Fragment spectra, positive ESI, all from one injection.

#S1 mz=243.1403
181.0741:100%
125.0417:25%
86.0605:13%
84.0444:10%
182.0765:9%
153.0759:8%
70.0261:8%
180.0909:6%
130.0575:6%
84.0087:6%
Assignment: No confident match or formula. RT = 0.4 min

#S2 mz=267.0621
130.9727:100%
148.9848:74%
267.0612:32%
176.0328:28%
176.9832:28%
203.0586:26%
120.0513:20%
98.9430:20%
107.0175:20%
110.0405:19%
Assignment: Not annotated. RT = 0.5 min

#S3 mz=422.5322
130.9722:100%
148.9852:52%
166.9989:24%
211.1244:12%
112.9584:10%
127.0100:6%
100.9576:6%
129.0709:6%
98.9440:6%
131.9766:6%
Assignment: Likely inorganic or metal-containing ion. Estimated probability 0.80. RT = 0.6 min

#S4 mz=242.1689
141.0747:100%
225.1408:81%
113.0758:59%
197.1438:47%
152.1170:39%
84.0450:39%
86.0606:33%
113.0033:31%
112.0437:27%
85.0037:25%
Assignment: Losses from the precursor: NH3 to 225.1408. RT = 0.7 min

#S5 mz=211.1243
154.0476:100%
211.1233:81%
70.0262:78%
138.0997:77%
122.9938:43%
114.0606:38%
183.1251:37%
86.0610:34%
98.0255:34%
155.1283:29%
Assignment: Unknown. RT = 0.8 min

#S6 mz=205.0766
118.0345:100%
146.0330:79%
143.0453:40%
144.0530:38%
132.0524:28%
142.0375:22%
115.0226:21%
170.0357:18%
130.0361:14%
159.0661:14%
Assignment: Unassigned. RT = 0.9 min

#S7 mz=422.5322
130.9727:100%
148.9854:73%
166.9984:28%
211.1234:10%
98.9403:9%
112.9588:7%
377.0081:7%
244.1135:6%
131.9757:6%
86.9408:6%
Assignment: Likely inorganic or metal-containing ion. Estimated probability 0.80. RT = 1.1 min

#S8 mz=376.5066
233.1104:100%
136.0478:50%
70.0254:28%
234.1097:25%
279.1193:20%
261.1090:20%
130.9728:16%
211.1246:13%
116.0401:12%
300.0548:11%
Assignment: Likely inorganic or metal-containing ion. A better scan would help confirm this. Estimated probability 0.56. RT = 1.1 min

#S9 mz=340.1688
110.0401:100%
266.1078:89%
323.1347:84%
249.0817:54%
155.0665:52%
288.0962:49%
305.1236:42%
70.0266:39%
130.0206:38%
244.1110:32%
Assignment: Not annotated. RT = 1.3 min

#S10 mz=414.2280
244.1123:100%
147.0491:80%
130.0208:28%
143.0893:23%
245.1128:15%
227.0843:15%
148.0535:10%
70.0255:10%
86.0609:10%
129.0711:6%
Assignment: Probably not a sample metabolite as such: magnesium adduct ion, MgC18H36N3O4S+. Estimated probability 0.63. RT = 1.4 min

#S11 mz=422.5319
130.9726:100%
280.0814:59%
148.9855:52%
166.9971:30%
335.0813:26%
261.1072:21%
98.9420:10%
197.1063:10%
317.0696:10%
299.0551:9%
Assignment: Likely inorganic or metal-containing ion. A better scan would help confirm this. Estimated probability 0.77. RT = 1.6 min

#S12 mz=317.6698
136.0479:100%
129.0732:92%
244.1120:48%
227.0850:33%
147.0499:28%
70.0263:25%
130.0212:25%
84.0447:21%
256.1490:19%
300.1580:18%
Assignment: Fragments with one fitting formula: 84.0447 C4H6NO+. Often a marker: 84.0447 (glutamate or glutamine fragment); isomers are possible. RT = 2.2 min

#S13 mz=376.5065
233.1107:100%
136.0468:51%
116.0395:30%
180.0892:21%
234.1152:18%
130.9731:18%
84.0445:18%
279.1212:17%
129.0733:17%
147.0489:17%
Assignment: Likely inorganic or metal-containing ion. A better scan would help confirm this. Estimated probability 0.60. RT = 2.3 min

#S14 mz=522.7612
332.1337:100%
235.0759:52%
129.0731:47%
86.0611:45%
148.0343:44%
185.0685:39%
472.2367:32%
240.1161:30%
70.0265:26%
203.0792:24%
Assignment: Unassigned. RT = 2.3 min

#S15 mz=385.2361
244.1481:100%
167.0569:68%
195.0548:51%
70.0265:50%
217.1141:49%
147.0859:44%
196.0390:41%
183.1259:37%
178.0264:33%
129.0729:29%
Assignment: No annotation. RT = 2.4 min

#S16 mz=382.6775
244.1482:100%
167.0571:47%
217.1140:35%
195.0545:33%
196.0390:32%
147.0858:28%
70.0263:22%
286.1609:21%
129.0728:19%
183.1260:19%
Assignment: No confident match or formula. RT = 2.4 min

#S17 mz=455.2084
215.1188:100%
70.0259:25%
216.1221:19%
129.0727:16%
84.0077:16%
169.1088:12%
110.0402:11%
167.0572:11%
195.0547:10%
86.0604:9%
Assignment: Fragments with one fitting formula: 169.1088 C7H13N4O+, 86.0604 C4H8NO+, 84.0077 C3H2NO2+. RT = 2.4 min

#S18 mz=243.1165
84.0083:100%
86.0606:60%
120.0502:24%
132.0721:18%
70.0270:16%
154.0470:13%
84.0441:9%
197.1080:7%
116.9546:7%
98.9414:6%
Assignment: Fragments with one fitting formula: 84.0441 C4H6NO+, 84.0083 C3H2NO2+. RT = 2.5 min

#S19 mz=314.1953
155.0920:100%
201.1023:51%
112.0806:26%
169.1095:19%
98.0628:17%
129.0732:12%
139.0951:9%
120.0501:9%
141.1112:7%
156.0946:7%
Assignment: No annotation. RT = 2.5 min

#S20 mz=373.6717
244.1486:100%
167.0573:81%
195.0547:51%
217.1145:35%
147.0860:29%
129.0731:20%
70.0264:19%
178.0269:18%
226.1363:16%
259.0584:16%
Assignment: No confident match or formula. RT = 2.7 min

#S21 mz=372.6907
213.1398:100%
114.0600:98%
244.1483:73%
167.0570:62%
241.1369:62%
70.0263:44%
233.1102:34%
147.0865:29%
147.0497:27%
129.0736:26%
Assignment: Unknown. RT = 2.8 min

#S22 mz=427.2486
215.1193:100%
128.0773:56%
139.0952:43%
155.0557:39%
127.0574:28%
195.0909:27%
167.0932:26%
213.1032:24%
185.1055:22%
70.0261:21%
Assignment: No confident match or formula. RT = 2.8 min

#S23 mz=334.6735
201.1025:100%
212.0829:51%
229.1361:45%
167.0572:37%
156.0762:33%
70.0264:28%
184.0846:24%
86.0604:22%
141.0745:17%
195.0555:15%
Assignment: Fragments with one fitting formula: 86.0604 C4H8NO+. RT = 3.0 min

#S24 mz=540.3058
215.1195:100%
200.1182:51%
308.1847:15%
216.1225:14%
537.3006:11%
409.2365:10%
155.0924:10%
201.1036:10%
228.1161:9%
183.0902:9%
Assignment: Fragments with one fitting formula: 155.0924 C6H11N4O+. RT = 3.1 min

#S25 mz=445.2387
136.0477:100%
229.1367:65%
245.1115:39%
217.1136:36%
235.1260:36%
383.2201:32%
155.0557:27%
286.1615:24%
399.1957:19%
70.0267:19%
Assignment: Probably not a sample metabolite as such: magnesium adduct ion, MgC17H38N2O8Na+. Estimated probability 0.53. RT = 3.4 min

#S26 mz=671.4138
473.2707:100% (C20H37N6O7+ loss of C15H18)
474.2736:34%
376.2134:21% (C22H26N5O+)
217.1142:14%
245.1116:13% (C8H15N5O4+•)
360.1822:10% (C21H22N5O+)
279.1557:10%
120.0506:9%
229.1363:9%
342.1716:6% (C21H20N5+)
Assignment: Best ion formula, uncertain: C35H55N6O7+. The call may need more than this one scan. Estimated probability 0.52. RT = 3.5 min

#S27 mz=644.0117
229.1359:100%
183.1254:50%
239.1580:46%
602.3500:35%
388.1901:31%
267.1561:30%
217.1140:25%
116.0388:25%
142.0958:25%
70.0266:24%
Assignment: Unknown. RT = 3.7 min

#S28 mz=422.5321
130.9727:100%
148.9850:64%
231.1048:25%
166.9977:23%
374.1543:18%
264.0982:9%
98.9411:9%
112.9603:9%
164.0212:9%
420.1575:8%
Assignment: Likely inorganic or metal-containing ion. Estimated probability 0.80. RT = 3.9 min

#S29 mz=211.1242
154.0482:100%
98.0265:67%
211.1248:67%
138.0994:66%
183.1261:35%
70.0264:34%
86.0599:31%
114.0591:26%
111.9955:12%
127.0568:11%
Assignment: Unassigned. RT = 4.4 min

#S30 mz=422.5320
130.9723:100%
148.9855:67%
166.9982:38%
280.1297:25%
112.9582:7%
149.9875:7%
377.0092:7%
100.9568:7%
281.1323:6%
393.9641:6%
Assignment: Likely inorganic or metal-containing ion. Estimated probability 0.80. RT = 4.5 min

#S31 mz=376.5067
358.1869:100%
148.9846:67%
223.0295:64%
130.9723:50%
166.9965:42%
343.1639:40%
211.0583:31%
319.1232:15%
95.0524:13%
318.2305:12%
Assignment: Likely inorganic or metal-containing ion. A better scan would help confirm this. Estimated probability 0.73. RT = 4.6 min

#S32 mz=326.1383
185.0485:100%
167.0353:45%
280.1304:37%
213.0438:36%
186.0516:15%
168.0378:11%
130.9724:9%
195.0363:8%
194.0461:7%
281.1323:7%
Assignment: Best ion formula, uncertain: C19H20NO4+. RT = 4.6 min

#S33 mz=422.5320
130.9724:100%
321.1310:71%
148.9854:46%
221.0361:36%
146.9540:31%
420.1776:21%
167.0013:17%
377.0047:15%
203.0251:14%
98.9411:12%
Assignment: Likely inorganic or metal-containing ion. A better scan would help confirm this. Estimated probability 0.78. RT = 5.2 min

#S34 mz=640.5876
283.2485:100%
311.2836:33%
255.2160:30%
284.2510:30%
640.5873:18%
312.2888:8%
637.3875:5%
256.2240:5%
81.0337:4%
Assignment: Best ion formula, uncertain: C39H78NO5+. RT = 6.2 min

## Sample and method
Organism or sample type: Staphylococcus sp.
Instrument: impact HD
Sample metadata: material: culture extract of skin isolate; medium: TSB; setting: human skin isolate; extract: SPE HLB, 100% MeOH elution
Project: Human Skin Microbiome Isolates
